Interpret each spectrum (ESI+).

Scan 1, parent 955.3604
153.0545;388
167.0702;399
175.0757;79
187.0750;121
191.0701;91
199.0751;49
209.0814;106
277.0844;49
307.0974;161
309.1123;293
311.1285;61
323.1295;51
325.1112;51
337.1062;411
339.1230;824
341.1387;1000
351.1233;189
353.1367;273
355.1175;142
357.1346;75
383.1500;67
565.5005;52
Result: C48H59O20+; most likely C48H58O20 as [M+H]+. No structure assigned. Retention time: 401 s.

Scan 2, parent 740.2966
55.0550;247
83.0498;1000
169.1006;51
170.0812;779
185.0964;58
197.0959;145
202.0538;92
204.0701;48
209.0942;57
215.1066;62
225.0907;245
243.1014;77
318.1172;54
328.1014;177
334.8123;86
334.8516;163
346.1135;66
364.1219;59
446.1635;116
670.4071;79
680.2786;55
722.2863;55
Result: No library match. Ranked ion formulas (unconfirmed): C44H42N3O8+ 0.51. The first would be C44H41N3O8 as [M+H]+. By mass alone: 169.1006 C13H13+, 83.0498 C5H7O+, 55.0550 C4H7+. Retention time: 388 s.

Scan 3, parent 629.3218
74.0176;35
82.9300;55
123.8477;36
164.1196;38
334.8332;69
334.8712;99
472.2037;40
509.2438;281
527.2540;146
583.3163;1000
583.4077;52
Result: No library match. Ranked ion formulas (unconfirmed): C37H45N2O7+ 0.57. The first would be C37H44N2O7 as [M+H]+. Mass differences fit CH2O2 to 583.3163. Retention time: 408 s.

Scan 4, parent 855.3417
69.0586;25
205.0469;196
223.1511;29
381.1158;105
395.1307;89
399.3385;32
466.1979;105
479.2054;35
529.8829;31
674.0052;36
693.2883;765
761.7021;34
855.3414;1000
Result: Best ion formula, uncertain: C39H60NaO17S+. This ion alone may not settle the call. Retention time: 397 s.

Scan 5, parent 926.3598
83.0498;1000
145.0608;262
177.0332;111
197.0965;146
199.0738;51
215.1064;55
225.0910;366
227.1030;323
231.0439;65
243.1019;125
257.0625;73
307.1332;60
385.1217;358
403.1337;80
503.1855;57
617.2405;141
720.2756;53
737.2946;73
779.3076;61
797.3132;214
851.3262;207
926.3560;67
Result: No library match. No confident formula. Mass differences fit C2H5NO2 to 851.3262. By mass alone: 145.0608 C5H9N2O3+, 83.0498 C5H7O+. Retention time: 375 s.

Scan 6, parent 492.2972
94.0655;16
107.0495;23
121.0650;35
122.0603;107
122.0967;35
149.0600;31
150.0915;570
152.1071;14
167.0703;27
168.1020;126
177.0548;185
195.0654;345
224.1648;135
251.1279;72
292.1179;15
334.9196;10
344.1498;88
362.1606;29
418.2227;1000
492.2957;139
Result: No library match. Ranked ion formulas (unconfirmed): C27H42NO7+ 0.30. By mass alone: 150.0915 C9H12NO+, 122.0603 C7H8NO+. Retention time: 414 s.

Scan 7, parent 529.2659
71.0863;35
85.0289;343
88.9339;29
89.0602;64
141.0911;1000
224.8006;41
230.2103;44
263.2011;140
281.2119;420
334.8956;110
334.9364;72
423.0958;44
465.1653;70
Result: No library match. Ranked ion formulas (unconfirmed): C26H41O11+ 0.35. By mass alone: 141.0911 C8H13O2+, 89.0602 C4H9O2+, 85.0289 C4H5O2+. Retention time: 423 s.

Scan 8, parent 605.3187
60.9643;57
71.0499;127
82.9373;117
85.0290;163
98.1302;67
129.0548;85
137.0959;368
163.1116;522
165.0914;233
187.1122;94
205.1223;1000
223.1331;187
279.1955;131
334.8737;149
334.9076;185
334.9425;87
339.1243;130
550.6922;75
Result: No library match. Ranked ion formulas (unconfirmed): C29H49O13+ 0.13. By mass alone: 129.0548 C6H9O3+, 85.0290 C4H5O2+, 71.0499 C4H7O+. Retention time: 438 s.

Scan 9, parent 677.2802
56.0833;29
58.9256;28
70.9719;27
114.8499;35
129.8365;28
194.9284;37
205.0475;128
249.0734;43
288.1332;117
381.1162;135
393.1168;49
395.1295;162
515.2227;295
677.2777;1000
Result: C32H46NaO14+; most likely C32H46O14 as [M+Na]+. No structure assigned. Retention time: 384 s.

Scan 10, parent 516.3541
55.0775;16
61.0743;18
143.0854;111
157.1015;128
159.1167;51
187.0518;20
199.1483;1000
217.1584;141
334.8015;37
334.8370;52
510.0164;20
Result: Best ion formula, uncertain: C27H50NO8+. This ion alone may not settle the call. Retention time: 391 s.

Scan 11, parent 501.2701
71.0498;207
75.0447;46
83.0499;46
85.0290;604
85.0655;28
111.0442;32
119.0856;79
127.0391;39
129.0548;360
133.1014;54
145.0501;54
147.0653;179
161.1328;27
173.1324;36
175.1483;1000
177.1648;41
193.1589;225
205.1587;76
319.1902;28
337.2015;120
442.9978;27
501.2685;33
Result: Best ion formula, uncertain: C25H41O10+. Retention time: 391 s.

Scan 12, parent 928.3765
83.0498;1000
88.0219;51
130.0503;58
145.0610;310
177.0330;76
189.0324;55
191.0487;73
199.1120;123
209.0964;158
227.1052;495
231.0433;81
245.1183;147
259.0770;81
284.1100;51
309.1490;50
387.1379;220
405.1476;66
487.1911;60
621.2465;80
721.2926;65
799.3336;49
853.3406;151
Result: Best ion formula, uncertain: C41H63NNaO21+. This ion alone may not settle the call. Retention time: 381 s.

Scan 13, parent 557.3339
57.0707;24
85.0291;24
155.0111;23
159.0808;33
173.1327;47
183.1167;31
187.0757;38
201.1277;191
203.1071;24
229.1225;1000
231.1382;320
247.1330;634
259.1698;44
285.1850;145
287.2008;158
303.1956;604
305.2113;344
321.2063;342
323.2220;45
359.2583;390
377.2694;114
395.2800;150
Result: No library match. Ranked ion formulas (unconfirmed): C29H49O10+ 0.26; C28H50N2O7P+ 0.08. Mass differences fit C6H10O5 to 395.2800, C6H12O6 to 377.2694. Retention time: 437 s.

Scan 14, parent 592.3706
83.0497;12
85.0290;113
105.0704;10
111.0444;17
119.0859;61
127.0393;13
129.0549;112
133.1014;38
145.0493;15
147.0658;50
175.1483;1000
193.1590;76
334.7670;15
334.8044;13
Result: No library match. Ranked ion formulas (unconfirmed): C29H54NO11+ 0.37. By mass alone: 129.0549 C6H9O3+, 119.0859 C9H11+, 85.0290 C4H5O2+. Retention time: 390 s.

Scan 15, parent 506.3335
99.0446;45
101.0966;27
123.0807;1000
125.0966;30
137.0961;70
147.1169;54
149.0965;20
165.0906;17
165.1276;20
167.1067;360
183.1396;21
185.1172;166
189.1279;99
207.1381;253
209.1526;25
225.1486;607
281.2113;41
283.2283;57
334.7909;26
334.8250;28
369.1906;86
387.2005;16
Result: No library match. Ranked ion formulas (unconfirmed): C25H48NO9+ 0.42. By mass alone: 147.1169 C11H15+, 123.0807 C8H11O+. Retention time: 373 s.

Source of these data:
Source: Arnoglossum plantagineum
Acquired on: Orbitrap Fusion
Study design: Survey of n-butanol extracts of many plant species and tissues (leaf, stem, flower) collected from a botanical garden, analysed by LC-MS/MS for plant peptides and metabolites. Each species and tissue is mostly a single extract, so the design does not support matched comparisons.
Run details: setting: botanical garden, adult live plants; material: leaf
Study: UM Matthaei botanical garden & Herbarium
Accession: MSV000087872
